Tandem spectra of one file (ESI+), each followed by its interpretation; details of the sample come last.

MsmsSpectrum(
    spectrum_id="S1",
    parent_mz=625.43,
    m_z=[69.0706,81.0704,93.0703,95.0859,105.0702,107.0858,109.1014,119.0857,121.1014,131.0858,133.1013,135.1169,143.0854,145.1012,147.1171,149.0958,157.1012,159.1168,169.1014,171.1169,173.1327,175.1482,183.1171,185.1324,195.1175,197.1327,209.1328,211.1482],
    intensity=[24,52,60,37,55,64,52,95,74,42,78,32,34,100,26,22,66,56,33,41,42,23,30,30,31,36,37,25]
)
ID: Low-mass fragments fit 173.1327 C13H17+, 171.1169 C13H15+, 169.1014 C13H13+, 159.1168 C12H15+, 157.1012 C12H13+, 149.0958 C10H13O+, 147.1171 C11H15+, 145.1012 C11H13+, 143.0854 C11H11+, 131.0858 C10H11+, 119.0857 C9H11+, 109.1014 C8H13+, 107.0858 C8H11+, 105.0702 C8H9+, 95.0859 C7H11+, 93.0703 C7H9+, 81.0704 C6H9+. Retention 8.7 min.

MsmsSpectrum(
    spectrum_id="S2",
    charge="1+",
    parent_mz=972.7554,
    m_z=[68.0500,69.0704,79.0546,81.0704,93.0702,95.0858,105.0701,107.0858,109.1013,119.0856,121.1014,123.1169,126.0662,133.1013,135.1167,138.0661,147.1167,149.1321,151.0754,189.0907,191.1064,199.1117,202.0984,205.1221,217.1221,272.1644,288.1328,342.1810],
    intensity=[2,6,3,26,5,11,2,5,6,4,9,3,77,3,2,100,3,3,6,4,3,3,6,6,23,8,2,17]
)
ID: Low-mass fragments fit 138.0661 C6H8N3O+, 126.0662 C5H8N3O+, 109.1013 C8H13+, 107.0858 C8H11+, 95.0858 C7H11+, 93.0702 C7H9+, 81.0704 C6H9+, 69.0704 C5H9+. Retention 8.6 min.

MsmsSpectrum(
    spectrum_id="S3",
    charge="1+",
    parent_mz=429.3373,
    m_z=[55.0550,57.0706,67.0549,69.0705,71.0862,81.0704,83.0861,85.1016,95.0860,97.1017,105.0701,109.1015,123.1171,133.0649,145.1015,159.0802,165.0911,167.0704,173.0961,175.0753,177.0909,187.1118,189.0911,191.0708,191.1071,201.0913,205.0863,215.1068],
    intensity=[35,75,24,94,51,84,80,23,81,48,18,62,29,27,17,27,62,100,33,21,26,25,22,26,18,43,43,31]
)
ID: Low-mass fragments fit 159.0802 C11H11O+, 145.1015 C11H13+, 123.1171 C9H15+, 109.1015 C8H13+, 105.0701 C8H9+, 97.1017 C7H13+, 95.0860 C7H11+, 85.1016 C6H13+, 83.0861 C6H11+, 81.0704 C6H9+. Retention 8.7 min.

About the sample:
Source: Euphorbiaceae
MS platform: Q-Exactive Plus
Preparation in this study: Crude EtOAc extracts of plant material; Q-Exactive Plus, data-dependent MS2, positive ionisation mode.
Extract: ethyl acetate
Material: plant crude extract
Setting: New Caledonia
Method: Q-Exactive Plus, ddMS2, positive mode
Data set: New Caledonian Euphorbiaceae part1
Tags: euphorbiaceae, new-caledonia
